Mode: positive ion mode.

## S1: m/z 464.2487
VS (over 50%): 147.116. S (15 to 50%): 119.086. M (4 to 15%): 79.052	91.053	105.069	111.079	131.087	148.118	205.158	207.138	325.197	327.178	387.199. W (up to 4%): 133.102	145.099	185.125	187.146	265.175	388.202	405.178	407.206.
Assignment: C21H38NO10+; most likely C21H34O10 as [M+NH4]+. No structure assigned. This scan alone may not settle the call. Estimated probability 0.86. RT = 3.7 min.
Annotated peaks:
- m/z 91.053 C7H7+
- m/z 105.069 C8H9+
- m/z 111.079 C7H11O+
- m/z 119.086 C9H11+
- m/z 147.116 C11H15+
- m/z 205.158 C14H21O+
- m/z 207.138 C13H19O2+
- m/z 387.199 C19H31O8+ (loss of C2H7NO2)

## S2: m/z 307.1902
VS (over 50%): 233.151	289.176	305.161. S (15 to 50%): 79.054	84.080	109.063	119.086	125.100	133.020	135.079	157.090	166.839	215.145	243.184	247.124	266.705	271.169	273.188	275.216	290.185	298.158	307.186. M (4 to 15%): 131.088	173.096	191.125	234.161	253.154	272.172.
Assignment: Precursor loses 2 H2O to 271.169. By mass alone: 84.080 C5H10N+, 79.054 C6H7+. RT = 3.7 min

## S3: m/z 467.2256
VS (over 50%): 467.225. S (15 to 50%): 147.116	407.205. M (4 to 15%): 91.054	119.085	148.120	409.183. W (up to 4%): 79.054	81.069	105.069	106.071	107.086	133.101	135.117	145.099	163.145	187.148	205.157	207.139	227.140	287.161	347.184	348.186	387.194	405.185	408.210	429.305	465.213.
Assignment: C22H36NaO9+; most likely C22H36O9 as [M+Na]+. No structure assigned. Estimated probability 0.80. RT = 3.7 min.
Annotated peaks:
- m/z 79.054 C6H7+
- m/z 81.069 C6H9+
- m/z 91.054 C7H7+
- m/z 105.069 C8H9+
- m/z 107.086 C8H11+
- m/z 119.085 C9H11+
- m/z 133.101 C10H13+
- m/z 135.117 C10H15+
- m/z 147.116 C11H15+
- m/z 187.148 C14H19+
- m/z 205.157 C12H22NaO+
- m/z 227.140 C14H20NaO+
- m/z 287.161 C16H24NaO3+
- m/z 347.184 C20H27O5+
- m/z 407.205 C22H31O7+ (loss of H5NaO2)
- m/z 467.225 precursor

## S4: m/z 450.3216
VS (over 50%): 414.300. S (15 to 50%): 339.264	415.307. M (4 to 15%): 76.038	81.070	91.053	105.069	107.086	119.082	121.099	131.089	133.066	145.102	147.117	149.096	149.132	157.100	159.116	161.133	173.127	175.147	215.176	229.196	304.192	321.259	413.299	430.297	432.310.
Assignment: [M+H]+ of C26H43NO5; probably glycodeoxycholic acid, CC(CCC(=O)NCC(=O)O)C1CCC2C3CCC4CC(O)CCC4(C)C3CC(O)C12C or a near isomer. Estimated probability 0.88. RT = 3.7 min.
Chance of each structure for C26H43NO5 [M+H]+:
- glycodeoxycholic acid, CC(CCC(=O)NCC(=O)O)C1CCC2C3CCC4CC(O)CCC4(C)C3CC(O)C12C (36%)
- Glycohyodeoxycholic acid, CC(CCC(=O)NCC(=O)O)C1CCC2C3CC(O)C4CC(O)CCC4(C)C3CCC12C (5%)
- CC(CCC(=O)NCC(=O)O)C1CCC2C3C(O)CC4C(O)CCCC4(C)C3CCC12C (4%)
- other (55%)
Annotated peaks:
- m/z 76.038 C2H6NO2+
- m/z 81.070 C6H9+
- m/z 105.069 C8H9+
- m/z 107.086 C8H11+
- m/z 147.117 C11H15+
- m/z 149.096 C10H13O+
- m/z 149.132 C11H17+
- m/z 157.100 C12H13+
- m/z 159.116 C12H15+
- m/z 175.147 C13H19+
- m/z 414.300 C26H40NO3+ (loss of 2 H2O)
- m/z 415.307 C26H41NO3+•
- m/z 432.310 C26H42NO4+ (loss of H2O)

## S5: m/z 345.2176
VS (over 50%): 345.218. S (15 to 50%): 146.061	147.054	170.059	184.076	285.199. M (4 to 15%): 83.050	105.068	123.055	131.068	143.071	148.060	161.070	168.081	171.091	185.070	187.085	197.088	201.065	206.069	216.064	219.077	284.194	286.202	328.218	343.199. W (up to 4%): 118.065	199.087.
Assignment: By mass alone: 171.091 C11H11N2+, 123.055 C6H7N2O+, 118.065 C8H8N+. RT = 3.7 min

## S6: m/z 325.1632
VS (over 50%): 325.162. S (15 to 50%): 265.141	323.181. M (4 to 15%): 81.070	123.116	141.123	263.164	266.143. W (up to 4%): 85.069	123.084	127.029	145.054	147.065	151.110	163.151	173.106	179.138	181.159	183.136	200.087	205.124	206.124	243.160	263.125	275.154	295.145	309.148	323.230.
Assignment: Ion formula probably C15H26NaO6+. This scan alone may not settle the call. Estimated probability 0.75. RT = 3.7 min.
Annotated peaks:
- m/z 81.070 C6H9+
- m/z 123.116 C9H15+
- m/z 147.065 C6H11O4+
- m/z 151.110 C10H15O+
- m/z 181.159 C12H21O+
- m/z 183.136 C9H20NaO2+
- m/z 263.125 C13H20NaO4+ (loss of C2H6O2)
- m/z 265.141 C13H22NaO4+ (loss of C2H4O2)
- m/z 325.162 precursor

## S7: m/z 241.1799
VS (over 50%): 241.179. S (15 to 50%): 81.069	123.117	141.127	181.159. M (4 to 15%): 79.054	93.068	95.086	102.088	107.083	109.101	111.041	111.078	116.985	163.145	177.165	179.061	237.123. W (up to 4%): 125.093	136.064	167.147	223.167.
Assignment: The ion is C14H25O3+. This scan alone may not settle the call. Estimated probability 0.91. RT = 3.7 min.
Annotated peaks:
- m/z 79.054 C6H7+
- m/z 81.069 C6H9+
- m/z 95.086 C7H11+
- m/z 109.101 C8H13+
- m/z 123.117 C9H15+
- m/z 141.127 C9H17O+
- m/z 181.159 C12H21O+ (loss of C2H4O2)
- m/z 241.179 precursor

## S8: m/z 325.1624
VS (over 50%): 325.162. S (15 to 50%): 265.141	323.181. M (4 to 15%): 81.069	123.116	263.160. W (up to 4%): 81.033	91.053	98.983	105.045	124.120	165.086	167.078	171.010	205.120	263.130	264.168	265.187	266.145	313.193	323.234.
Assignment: Ion formula probably C15H26NaO6+. This scan alone may not settle the call. Estimated probability 0.76. RT = 3.7 min.
Annotated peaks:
- m/z 81.033 C5H5O+
- m/z 81.069 C6H9+
- m/z 123.116 C9H15+
- m/z 263.160 C14H24NaO3+ (loss of CH2O3)
- m/z 265.141 C13H22NaO4+ (loss of C2H4O2)
- m/z 325.162 precursor

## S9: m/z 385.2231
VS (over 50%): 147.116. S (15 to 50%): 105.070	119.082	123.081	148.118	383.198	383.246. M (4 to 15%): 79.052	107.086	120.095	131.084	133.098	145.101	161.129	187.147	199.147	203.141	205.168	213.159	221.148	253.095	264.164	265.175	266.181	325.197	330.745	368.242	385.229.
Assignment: The ion is C20H33O7+. This scan alone may not settle the call. RT = 3.8 min

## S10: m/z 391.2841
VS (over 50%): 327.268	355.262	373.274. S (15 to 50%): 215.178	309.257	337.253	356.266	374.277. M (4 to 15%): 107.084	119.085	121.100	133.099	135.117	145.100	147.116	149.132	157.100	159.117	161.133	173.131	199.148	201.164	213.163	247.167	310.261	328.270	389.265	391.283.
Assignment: [M+H]+ of C24H38O4; best candidate, uncertain: 12-Ketolithocholic acid, CC(CCC(=O)O)C1CCC2C3CCC4CC(O)CCC4(C)C3CC(=O)C12C. Likely class: Steroids and steroid derivatives. Estimated probability 0.59. RT = 3.8 min.
Chance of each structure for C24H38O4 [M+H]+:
- 12-Ketolithocholic acid, CC(CCC(=O)O)C1CCC2C3CCC4CC(O)CCC4(C)C3CC(=O)C12C (59%)
- CC(CCC(=O)O)C1CCC2C3CCC4CCCCC4(C)C3C(=O)C(O)C12C (7%)
- 3beta-Hydroxy-11-oxo-5beta-cholan-24-oic Acid, CC(CCC(=O)O)C1CCC2C3CCC4CC(O)CCC4(C)C3C(=O)CC12C (4%)
- 3a,7k-chenodeoxy-cholic-acid, CC(CCC(=O)O)C1CCC2C3C(=O)CC4CC(O)CCC4(C)C3CCC12C (4%)
- 7beta-Hydroxy-12-oxo-5beta-cholan-24-oic Acid, CC(CCC(=O)O)C1CCC2C3C(O)CC4CCCCC4(C)C3CC(=O)C12C (4%)
- other (22%)
Annotated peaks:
- m/z 119.085 C9H11+
- m/z 121.100 C9H13+
- m/z 135.117 C10H15+
- m/z 145.100 C11H13+
- m/z 147.116 C11H15+
- m/z 149.132 C11H17+
- m/z 157.100 C12H13+
- m/z 159.117 C12H15+
- m/z 173.131 C13H17+
- m/z 199.148 C15H19+
- m/z 201.164 C15H21+
- m/z 213.163 C16H21+
- m/z 215.178 C16H23+
- m/z 309.257 C23H33+ (loss of CH6O4)
- m/z 327.268 C23H35O+ (loss of CH2O2 + H2O)
- m/z 355.262 C24H35O2+ (loss of 2 H2O)
- m/z 391.283 precursor

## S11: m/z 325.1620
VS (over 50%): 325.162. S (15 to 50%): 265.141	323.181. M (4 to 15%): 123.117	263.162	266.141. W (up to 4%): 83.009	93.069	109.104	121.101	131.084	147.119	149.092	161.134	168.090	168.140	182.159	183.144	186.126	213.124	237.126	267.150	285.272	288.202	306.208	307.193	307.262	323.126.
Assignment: Ion formula probably C15H26NaO6+. RT = 3.8 min

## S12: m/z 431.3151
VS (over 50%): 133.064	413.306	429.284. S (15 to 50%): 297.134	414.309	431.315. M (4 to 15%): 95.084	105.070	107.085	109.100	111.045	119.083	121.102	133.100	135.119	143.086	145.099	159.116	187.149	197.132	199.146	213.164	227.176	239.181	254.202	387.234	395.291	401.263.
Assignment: Ion formula probably C27H43O4+. RT = 3.8 min

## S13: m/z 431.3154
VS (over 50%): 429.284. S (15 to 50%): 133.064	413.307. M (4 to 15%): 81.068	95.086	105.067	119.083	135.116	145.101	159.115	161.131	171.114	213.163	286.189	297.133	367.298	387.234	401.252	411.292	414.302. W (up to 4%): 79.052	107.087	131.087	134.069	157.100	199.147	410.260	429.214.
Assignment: Ion formula probably C27H43O4+. Much of the strong signal is not assigned to this ion. RT = 3.8 min

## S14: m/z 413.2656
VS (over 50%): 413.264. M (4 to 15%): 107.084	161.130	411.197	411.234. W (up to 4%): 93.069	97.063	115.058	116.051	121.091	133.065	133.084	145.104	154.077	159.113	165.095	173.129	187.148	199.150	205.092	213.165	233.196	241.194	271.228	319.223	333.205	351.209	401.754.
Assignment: Ion formula probably C24H38NaO4+. This scan alone may not settle the call. RT = 3.8 min

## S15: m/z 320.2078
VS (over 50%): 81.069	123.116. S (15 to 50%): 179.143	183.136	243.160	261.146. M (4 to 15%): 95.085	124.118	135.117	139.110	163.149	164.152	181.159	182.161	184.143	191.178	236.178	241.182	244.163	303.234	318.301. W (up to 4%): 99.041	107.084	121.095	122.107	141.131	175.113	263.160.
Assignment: Ion formula probably C15H30NO6+. This scan alone may not settle the call. Estimated probability 0.83. RT = 3.8 min.
Annotated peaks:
- m/z 81.069 C6H9+
- m/z 95.085 C7H11+
- m/z 123.116 C9H15+
- m/z 135.117 C10H15+
- m/z 179.143 C12H19O+
- m/z 191.178 C14H23+

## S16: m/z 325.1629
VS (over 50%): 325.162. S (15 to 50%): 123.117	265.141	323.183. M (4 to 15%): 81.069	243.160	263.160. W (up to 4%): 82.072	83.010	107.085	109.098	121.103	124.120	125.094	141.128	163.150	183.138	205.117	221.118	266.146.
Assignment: C15H26NaO6+; most likely C15H26O6 as [M+Na]+. No structure assigned. Estimated probability 0.98. RT = 3.8 min.
Chance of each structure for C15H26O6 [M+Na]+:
- 2,2-bis(acetyloxymethyl)heptyl acetate, CCCCCC(COC(C)=O)(COC(C)=O)COC(C)=O (8%)
- (3,6-diacetyloxy-2,4-dimethylheptyl) acetate, CC(=O)OCC(C)C(OC(C)=O)C(C)CC(C)OC(C)=O (8%)
- other (84%)
Annotated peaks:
- m/z 81.069 C6H9+
- m/z 83.010 C2H4NaO2+
- m/z 123.117 C9H15+
- m/z 183.138 C11H19O2+
- m/z 265.141 C13H22NaO4+ (loss of C2H4O2)
- m/z 325.162 precursor

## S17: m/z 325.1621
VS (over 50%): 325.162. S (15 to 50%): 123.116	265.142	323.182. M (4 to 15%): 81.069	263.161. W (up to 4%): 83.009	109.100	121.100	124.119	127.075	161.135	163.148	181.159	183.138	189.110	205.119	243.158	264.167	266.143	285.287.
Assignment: C15H26NaO6+; most likely C15H26O6 as [M+Na]+. No structure assigned. Estimated probability 0.98. RT = 3.8 min.
Chance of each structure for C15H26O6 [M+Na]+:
- 2,2-bis(acetyloxymethyl)heptyl acetate, CCCCCC(COC(C)=O)(COC(C)=O)COC(C)=O (8%)
- (3,6-diacetyloxy-2,4-dimethylheptyl) acetate, CC(=O)OCC(C)C(OC(C)=O)C(C)CC(C)OC(C)=O (8%)
- other (84%)
Annotated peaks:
- m/z 81.069 C6H9+
- m/z 109.100 C8H13+
- m/z 121.100 C9H13+
- m/z 123.116 C9H15+
- m/z 163.148 C12H19+
- m/z 181.159 C12H21O+
- m/z 183.138 C11H19O2+
- m/z 205.119 C11H18NaO2+
- m/z 243.158 C13H23O4+ (loss of C2H3NaO2)
- m/z 263.161 C14H24NaO3+ (loss of CH2O3)
- m/z 265.142 C15H21O4+ (loss of H5NaO2)
- m/z 325.162 precursor

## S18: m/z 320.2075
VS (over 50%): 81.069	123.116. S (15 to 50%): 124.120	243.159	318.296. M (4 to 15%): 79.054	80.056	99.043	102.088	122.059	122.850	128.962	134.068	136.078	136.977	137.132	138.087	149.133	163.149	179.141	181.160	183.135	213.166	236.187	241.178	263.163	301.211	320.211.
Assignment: Ion formula probably C15H30NO6+. This scan alone may not settle the call. Estimated probability 0.83. RT = 3.8 min.
Annotated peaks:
- m/z 79.054 C6H7+
- m/z 81.069 C6H9+
- m/z 122.059 C7H8NO+
- m/z 123.116 C9H15+
- m/z 137.132 C10H17+
- m/z 241.178 C14H25O3+ (loss of CH5NO3)
- m/z 243.159 C13H23O4+ (loss of C2H7NO2)

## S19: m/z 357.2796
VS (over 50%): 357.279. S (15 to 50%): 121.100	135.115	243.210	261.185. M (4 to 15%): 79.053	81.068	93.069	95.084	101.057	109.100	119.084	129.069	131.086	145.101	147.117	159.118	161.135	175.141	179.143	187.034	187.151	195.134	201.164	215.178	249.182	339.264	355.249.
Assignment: The ion is C24H37O2+. RT = 3.9 min

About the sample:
Organism: Homo sapiens
MS platform: maXis
Preparation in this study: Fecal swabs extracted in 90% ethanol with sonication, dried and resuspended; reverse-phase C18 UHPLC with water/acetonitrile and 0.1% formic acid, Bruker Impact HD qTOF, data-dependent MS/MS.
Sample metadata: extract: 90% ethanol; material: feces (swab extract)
Dataset: AMG 500 09202016
MassIVE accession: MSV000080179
